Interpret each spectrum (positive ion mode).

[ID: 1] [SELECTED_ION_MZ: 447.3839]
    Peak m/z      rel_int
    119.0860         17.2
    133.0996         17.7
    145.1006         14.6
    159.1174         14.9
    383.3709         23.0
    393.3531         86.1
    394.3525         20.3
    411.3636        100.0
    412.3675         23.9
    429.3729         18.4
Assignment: Best ion formula, uncertain: C29H51O3+. This scan alone may not settle the call. Eluted at 507 s.

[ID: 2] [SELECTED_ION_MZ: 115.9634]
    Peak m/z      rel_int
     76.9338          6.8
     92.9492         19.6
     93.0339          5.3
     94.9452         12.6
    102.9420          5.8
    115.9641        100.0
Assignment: Likely inorganic or metal-containing ion. Confidence 0.65. Eluted at 509 s.

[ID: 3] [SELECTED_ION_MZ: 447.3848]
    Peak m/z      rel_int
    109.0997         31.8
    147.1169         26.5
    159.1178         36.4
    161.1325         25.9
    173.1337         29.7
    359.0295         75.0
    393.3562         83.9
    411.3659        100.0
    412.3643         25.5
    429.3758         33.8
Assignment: Composition C29H51O3+; not identified further. This scan alone may not settle the call. Eluted at 509 s.

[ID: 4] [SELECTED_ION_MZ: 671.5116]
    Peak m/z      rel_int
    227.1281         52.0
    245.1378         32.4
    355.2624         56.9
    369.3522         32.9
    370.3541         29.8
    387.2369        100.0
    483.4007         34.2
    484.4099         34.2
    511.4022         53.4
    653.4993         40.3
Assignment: Losses from the precursor: H2O to 653.4993. Eluted at 510 s.

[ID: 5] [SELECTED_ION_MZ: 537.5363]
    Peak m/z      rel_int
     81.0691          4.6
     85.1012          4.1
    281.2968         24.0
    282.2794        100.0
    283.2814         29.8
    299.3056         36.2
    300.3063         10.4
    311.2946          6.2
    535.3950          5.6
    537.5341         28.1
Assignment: Tentatively N-[2-(hexadecanoylamino)ethyl]hexadecanamide, CCCCCCCCCCCCCCCC(=O)NCCNC(=O)CCCCCCCCCCCCCCC or a related isomer (C34H68N2O2, [M+H]+). Class: Fatty Acyls. Confidence 0.64. Eluted at 510 s.
Peak formulas, by exact mass: m/z 81.0691 C6H9+; m/z 85.1012 C6H13+; m/z 282.2794 C18H36NO+; m/z 299.3056 C18H39N2O+; m/z 311.2946 C20H39O2+; m/z 537.5341 C34H69N2O2+ (precursor)
Chance of each structure for C34H68N2O2 [M+H]+: N-[2-(hexadecanoylamino)ethyl]hexadecanamide, CCCCCCCCCCCCCCCC(=O)NCCNC(=O)CCCCCCCCCCCCCCC: 0.64; other: 0.36

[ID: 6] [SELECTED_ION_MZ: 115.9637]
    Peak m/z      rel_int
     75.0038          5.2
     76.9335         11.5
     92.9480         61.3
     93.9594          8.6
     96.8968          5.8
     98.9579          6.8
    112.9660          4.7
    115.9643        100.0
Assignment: Likely inorganic or metal-containing ion. This scan alone may not settle the call. Confidence 0.78. Eluted at 511 s.

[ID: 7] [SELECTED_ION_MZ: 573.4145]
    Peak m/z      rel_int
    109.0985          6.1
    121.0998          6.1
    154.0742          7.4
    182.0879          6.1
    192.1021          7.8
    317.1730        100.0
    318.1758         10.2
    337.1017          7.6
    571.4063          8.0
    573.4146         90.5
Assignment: Best ion formula, uncertain: C33H58NaO6+. This scan alone may not settle the call. Eluted at 511 s.

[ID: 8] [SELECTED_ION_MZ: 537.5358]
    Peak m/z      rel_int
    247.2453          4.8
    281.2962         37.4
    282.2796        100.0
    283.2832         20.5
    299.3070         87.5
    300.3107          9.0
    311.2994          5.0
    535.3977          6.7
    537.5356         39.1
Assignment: Composition C34H69N2O2+; not identified further. This scan alone may not settle the call. Eluted at 512 s.

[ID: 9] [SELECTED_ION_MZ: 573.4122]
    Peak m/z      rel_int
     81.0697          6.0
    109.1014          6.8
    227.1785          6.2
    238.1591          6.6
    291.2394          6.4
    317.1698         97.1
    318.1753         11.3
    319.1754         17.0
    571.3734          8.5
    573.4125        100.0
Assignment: Best ion formula, uncertain: C33H58NaO6+. This scan alone may not settle the call. Eluted at 512 s.

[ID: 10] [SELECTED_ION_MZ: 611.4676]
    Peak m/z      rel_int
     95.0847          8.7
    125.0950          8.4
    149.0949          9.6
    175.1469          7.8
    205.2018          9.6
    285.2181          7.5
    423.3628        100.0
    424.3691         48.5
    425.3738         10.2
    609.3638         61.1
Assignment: Best ion formula, uncertain: C39H63O5+. Confidence 0.89. Eluted at 512 s.
Peak formulas, by exact mass: m/z 95.0847 C7H11+; m/z 125.0950 C8H13O+; m/z 149.0949 C10H13O+; m/z 175.1469 C13H19+; m/z 423.3628 C30H47O+

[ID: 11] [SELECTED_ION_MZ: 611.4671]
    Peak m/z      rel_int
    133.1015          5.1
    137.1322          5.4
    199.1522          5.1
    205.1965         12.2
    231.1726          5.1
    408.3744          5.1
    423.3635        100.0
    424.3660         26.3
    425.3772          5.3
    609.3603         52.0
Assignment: Composition C39H63O5+; not identified further. Eluted at 513 s.

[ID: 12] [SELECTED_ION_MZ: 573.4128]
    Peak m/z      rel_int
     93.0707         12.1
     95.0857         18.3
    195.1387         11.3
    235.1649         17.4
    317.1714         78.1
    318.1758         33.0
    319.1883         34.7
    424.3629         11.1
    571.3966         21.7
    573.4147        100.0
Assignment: Best ion formula, uncertain: C33H58NaO6+. Eluted at 513 s.

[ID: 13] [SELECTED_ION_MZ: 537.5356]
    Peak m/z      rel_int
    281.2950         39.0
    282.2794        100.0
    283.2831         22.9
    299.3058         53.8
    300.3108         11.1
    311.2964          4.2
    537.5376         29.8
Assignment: Tentatively N-[2-(hexadecanoylamino)ethyl]hexadecanamide, CCCCCCCCCCCCCCCC(=O)NCCNC(=O)CCCCCCCCCCCCCCC or a related isomer (C34H68N2O2, [M+H]+). Class: Fatty Acyls. Confidence 0.67. Eluted at 514 s.
Peak formulas, by exact mass: m/z 281.2950 C18H37N2+; m/z 282.2794 C18H36NO+; m/z 299.3058 C18H39N2O+; m/z 537.5376 C34H69N2O2+ (precursor)
Chance of each structure for C34H68N2O2 [M+H]+: N-[2-(hexadecanoylamino)ethyl]hexadecanamide, CCCCCCCCCCCCCCCC(=O)NCCNC(=O)CCCCCCCCCCCCCCC: 0.67; other: 0.33

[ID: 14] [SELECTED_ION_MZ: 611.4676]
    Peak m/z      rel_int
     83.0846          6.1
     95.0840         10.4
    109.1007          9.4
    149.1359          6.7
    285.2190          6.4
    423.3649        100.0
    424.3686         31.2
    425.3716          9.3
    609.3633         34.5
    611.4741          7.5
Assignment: Composition C39H63O5+; not identified further. Eluted at 514 s.

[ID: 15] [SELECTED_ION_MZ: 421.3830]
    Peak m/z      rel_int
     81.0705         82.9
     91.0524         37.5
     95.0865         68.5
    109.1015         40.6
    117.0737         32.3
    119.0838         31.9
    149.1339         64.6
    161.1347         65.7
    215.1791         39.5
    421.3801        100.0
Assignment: Best ion formula, uncertain: C31H49+. Eluted at 514 s.

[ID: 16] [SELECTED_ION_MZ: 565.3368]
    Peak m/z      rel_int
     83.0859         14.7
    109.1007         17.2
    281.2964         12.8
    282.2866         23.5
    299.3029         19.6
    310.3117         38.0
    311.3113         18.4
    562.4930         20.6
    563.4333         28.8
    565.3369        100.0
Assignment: By mass alone: 109.1007 C8H13+, 83.0859 C6H11+. Eluted at 515 s.

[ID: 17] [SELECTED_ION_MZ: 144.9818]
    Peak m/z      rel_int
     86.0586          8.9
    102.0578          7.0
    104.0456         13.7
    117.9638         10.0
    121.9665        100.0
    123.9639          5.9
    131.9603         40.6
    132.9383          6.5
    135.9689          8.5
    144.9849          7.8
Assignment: Likely inorganic or metal-containing ion. Confidence 0.80. Eluted at 515 s.

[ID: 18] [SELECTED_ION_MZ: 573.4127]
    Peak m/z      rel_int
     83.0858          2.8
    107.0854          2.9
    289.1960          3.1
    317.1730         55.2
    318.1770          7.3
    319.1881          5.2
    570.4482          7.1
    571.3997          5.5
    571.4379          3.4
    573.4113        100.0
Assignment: Best ion formula, uncertain: C33H58NaO6+. Eluted at 515 s.

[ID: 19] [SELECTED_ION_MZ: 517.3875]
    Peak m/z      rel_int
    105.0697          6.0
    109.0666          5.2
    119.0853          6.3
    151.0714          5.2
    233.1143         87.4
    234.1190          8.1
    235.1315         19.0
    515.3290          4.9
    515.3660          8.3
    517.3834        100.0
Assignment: Likely formula C30H54O5 ([M+Na]+, ion C30H54NaO5+). This scan alone may not settle the call. Confidence 0.72. Eluted at 517 s.
Peak formulas, by exact mass: m/z 105.0697 C8H9+; m/z 119.0853 C9H11+; m/z 233.1143 C12H18NaO3+; m/z 235.1315 C14H19O3+; m/z 517.3834 C30H54NaO5+ (precursor)

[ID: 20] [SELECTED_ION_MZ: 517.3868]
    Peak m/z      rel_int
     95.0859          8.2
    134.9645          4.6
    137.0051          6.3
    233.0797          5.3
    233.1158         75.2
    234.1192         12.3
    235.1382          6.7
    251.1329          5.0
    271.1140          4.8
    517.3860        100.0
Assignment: Composition C30H54NaO5+; not identified further. This scan alone may not settle the call. Eluted at 517 s.

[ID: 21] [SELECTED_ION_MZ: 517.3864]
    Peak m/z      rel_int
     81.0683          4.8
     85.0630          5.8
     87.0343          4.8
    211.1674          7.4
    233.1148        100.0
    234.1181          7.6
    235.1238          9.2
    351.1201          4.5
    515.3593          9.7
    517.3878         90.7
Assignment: Likely formula C30H54O5 ([M+Na]+, ion C30H54NaO5+). This scan alone may not settle the call. Confidence 0.82. Eluted at 518 s.
Peak formulas, by exact mass: m/z 211.1674 C11H24NaO2+; m/z 233.1148 C12H18NaO3+; m/z 517.3878 C30H54NaO5+ (precursor)

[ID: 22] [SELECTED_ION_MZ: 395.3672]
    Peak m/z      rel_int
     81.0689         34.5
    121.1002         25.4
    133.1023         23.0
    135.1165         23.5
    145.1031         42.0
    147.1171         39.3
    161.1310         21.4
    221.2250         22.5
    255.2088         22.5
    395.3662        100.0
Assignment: Best ion formula, uncertain: C29H47+. This scan alone may not settle the call. Eluted at 521 s.

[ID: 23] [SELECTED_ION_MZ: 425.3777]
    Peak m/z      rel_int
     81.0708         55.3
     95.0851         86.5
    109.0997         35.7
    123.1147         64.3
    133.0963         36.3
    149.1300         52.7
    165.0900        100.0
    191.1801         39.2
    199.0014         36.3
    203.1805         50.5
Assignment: Composition C30H49O+; not identified further. Some main peaks are unassigned, so the spectrum may be mixed. Eluted at 522 s.

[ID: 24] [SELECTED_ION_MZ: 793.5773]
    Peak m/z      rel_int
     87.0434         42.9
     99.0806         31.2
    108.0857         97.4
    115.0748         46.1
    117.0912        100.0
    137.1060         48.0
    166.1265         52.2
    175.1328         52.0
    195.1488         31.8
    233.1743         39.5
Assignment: By mass alone: 117.0912 C6H13O2+, 115.0748 C6H11O2+, 99.0806 C6H11O+, 87.0434 C4H7O2+. Eluted at 522 s.

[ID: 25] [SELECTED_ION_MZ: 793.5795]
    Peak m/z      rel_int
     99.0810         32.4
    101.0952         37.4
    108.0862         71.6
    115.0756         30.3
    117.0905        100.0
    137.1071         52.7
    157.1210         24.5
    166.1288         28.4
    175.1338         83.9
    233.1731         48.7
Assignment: By mass alone: 137.1071 C8H13N2+, 117.0905 C6H13O2+, 115.0756 C6H11O2+. Eluted at 523 s.

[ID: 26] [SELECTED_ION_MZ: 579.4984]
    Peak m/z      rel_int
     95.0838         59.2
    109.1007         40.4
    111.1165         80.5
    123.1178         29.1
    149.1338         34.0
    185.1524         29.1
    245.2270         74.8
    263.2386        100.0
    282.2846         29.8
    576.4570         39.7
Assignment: Best ion formula, uncertain: C36H67O5+. Eluted at 525 s.

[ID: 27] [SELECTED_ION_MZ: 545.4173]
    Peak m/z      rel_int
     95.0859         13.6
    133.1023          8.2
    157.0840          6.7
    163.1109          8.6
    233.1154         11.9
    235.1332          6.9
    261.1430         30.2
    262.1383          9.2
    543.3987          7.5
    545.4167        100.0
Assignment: By mass alone: 95.0859 C7H11+. Eluted at 525 s.

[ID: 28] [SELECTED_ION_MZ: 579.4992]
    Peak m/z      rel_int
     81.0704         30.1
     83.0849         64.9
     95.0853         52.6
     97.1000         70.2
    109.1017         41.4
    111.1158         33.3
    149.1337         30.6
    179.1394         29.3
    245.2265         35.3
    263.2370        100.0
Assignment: Best ion formula, uncertain: C36H67O5+. Eluted at 526 s.

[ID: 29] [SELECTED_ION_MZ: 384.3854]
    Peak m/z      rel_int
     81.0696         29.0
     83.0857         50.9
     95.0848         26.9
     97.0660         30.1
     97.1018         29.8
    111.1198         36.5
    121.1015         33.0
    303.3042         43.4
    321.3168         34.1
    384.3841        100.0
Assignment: Composition C24H50NO2+; not identified further. This scan alone may not settle the call. Eluted at 526 s.

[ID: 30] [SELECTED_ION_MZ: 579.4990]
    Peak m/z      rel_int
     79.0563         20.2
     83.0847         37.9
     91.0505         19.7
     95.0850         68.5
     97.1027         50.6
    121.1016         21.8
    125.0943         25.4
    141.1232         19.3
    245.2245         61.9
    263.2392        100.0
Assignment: Best ion formula, uncertain: C36H67O5+. Eluted at 527 s.

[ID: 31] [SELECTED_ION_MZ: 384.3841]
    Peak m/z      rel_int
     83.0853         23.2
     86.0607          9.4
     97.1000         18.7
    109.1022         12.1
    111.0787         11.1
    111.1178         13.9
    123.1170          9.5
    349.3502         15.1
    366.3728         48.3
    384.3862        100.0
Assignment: Losses from the precursor: H2O to 366.3728. By mass alone: 123.1170 C9H15+, 83.0853 C6H11+. Eluted at 528 s.

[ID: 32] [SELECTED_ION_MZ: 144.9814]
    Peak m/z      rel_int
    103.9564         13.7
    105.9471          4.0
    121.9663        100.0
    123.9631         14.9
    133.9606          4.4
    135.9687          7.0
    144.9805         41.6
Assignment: Likely inorganic or metal-containing ion. Confidence 0.80. Eluted at 528 s.

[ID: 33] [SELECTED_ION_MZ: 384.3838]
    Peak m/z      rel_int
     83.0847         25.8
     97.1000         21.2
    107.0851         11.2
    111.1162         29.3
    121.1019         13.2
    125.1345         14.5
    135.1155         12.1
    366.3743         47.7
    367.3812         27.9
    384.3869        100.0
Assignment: By mass alone: 111.1162 C8H15+, 107.0851 C8H11+. Eluted at 529 s.

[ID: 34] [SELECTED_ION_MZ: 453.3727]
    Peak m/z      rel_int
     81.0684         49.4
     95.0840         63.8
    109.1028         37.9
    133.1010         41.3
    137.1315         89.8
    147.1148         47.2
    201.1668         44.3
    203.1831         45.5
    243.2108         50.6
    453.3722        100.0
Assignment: Composition C31H49O2+; not identified further. Some main peaks are unassigned, so the spectrum may be mixed. Eluted at 529 s.

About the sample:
Species: Homo sapiens
Mass spectrometer: maXis
Treatment: antibiotic use within <6 months
Clinical group: born by C-section
Material: stool
Extract: 90% EtOH
Data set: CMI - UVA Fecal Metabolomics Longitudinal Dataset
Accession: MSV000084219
